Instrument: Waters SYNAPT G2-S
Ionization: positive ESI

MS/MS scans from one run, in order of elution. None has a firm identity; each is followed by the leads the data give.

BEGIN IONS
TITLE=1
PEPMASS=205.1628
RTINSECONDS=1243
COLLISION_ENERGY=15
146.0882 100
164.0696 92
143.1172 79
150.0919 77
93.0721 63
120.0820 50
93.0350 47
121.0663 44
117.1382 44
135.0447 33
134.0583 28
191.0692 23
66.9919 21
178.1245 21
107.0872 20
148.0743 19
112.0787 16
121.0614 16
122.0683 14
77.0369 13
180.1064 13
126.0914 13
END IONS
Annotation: Mass differences fit C3H9N to 146.0882.

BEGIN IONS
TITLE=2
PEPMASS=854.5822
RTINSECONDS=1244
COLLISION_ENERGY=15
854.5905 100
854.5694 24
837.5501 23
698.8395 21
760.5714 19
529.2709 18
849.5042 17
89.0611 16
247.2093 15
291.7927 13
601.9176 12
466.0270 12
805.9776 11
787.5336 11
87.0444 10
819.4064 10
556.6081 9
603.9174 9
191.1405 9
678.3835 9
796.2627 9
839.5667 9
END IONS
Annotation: Mass differences fit NH3 to 837.5501. Low-mass fragments fit 89.0611 C4H9O2+, 87.0444 C4H7O2+. Often a marker: 89.0611 (polyethylene glycol unit); isomers are possible.

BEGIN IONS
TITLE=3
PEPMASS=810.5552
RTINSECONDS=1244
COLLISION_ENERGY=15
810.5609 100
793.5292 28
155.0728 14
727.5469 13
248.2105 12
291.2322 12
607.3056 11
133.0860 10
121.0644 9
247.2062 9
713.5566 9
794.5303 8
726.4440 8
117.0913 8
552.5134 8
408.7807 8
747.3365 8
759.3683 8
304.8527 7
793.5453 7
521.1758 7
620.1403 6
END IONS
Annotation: Mass differences fit NH3 to 793.5292.

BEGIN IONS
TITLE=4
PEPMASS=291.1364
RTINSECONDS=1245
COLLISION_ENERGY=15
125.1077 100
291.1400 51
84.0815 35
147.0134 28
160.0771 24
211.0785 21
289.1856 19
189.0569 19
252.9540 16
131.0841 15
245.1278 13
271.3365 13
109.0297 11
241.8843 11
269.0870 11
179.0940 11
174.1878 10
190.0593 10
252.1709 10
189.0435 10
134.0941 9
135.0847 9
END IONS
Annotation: Candidate ion formulas, none certain: C12H23N2O4S+ (62% of fragment height). Low-mass fragments fit 125.1077 C7H13N2+, 84.0815 C5H10N+. Often a marker: 84.0815 (lysine or pipecolate immonium); isomers are possible.

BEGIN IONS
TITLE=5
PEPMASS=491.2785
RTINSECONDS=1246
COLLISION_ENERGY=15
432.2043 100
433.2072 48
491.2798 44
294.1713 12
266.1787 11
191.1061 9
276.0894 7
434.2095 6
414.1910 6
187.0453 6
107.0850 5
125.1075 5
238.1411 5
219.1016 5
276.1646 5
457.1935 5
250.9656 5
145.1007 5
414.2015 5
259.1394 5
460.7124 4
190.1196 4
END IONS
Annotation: Mass differences fit C3H9N to 432.2043. Low-mass fragments fit 125.1075 C7H13N2+.

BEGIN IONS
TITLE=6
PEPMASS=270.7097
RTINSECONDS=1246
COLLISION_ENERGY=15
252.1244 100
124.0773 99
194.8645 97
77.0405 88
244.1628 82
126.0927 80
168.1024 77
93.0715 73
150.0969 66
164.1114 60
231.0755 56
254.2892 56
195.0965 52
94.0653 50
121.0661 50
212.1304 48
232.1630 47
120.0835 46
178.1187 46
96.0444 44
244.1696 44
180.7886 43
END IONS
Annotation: Unknown.

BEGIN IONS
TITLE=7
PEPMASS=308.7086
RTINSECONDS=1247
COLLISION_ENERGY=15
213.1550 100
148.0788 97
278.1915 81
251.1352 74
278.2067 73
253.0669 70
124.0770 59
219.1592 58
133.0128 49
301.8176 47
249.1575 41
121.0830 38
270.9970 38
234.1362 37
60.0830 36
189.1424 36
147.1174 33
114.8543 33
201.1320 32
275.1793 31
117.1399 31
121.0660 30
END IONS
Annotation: Not annotated. The spectrum may be mixed.

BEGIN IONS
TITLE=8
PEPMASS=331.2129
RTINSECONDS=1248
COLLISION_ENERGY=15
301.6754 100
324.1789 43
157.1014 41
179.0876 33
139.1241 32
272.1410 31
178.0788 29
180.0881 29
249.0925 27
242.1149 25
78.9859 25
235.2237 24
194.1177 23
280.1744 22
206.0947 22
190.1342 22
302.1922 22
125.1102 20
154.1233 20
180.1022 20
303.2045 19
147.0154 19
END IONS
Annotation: Mass differences fit C3H9N to 272.1410. Low-mass fragments fit 139.1241 C8H15N2+. The spectrum may be mixed.

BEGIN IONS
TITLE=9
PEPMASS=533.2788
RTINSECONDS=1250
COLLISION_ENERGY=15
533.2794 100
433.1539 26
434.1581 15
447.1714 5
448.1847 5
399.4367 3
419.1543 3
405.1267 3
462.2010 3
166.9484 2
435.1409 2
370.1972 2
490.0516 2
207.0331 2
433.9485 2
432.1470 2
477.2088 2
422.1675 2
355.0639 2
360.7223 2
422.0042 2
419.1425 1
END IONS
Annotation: Likely formula C35H36N2O3 ([M+H]+, ion C35H37N2O3+). Estimated probability 0.82.
Assigned peaks: 433.1539 C28H21N2O3+ (loss of C7H16); 447.1714 C29H23N2O3+ (loss of C6H14); 448.1847 C30H26NO3+ (loss of C5H11N); 462.2010 C31H28NO3+ (loss of C4H9N); 533.2794 precursor
Possible structures for C35H36N2O3 [M+H]+ (probability): 0.21 2-Anilino-3-methyl-6-(dibutylamino)fluoran, CCCCN(CCCC)c1ccc2c(c1)Oc1cc(C)c(Nc3ccccc3)cc1C21OC(=O)c2ccccc21; 0.09 CCCCCCN(CC)c1ccc2c(c1)Oc1cc(C)c(Nc3ccccc3)cc1C21OC(=O)c2ccccc21; 0.03 CCCCN(CCCC)c1ccc2c(c1)C1(OC(=O)c3ccccc31)c1cc(Nc3ccccc3)c(C)cc1O2; 0.67 not listed

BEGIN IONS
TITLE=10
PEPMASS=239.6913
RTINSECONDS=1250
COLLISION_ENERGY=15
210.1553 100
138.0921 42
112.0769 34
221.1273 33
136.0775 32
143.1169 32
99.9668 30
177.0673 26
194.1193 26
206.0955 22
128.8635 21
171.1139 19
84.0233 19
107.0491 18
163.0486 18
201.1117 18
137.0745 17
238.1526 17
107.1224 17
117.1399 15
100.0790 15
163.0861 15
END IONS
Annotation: Unknown.

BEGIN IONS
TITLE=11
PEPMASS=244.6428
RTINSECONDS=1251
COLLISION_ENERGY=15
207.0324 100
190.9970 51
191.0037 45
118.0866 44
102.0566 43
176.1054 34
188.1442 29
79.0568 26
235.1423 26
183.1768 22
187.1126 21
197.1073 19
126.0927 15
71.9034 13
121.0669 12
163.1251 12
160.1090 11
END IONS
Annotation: Unassigned.

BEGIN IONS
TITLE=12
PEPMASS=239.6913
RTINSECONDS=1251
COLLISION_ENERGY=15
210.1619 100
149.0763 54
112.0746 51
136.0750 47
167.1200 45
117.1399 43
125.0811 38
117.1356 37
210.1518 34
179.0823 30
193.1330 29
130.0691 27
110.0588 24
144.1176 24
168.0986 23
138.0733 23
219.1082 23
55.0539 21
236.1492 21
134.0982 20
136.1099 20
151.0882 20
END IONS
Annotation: Unassigned.

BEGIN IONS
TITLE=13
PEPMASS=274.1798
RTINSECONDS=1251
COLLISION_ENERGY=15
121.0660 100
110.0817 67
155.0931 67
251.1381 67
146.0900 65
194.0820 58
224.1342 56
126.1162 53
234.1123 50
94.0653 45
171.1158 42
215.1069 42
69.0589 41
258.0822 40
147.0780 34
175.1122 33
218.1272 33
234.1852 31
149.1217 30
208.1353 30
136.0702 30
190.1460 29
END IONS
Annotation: Mass differences fit C3H9N to 215.1069. Low-mass fragments fit 94.0653 C6H8N+. The spectrum may be mixed.

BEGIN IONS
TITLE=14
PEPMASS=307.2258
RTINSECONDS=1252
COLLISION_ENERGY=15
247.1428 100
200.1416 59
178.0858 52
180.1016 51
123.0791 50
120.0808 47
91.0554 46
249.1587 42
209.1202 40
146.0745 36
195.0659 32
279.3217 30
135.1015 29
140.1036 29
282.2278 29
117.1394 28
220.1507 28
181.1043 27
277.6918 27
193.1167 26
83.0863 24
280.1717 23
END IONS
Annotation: Low-mass fragments fit 117.1394 C6H17N2+, 83.0863 C6H11+. The spectrum may be mixed.

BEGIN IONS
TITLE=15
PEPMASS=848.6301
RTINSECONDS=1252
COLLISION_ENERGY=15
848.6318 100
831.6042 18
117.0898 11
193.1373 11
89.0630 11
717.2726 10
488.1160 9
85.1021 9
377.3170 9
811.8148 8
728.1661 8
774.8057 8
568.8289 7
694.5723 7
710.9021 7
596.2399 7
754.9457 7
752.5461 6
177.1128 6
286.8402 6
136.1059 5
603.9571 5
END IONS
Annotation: Mass differences fit NH3 to 831.6042. Low-mass fragments fit 85.1021 C6H13+.
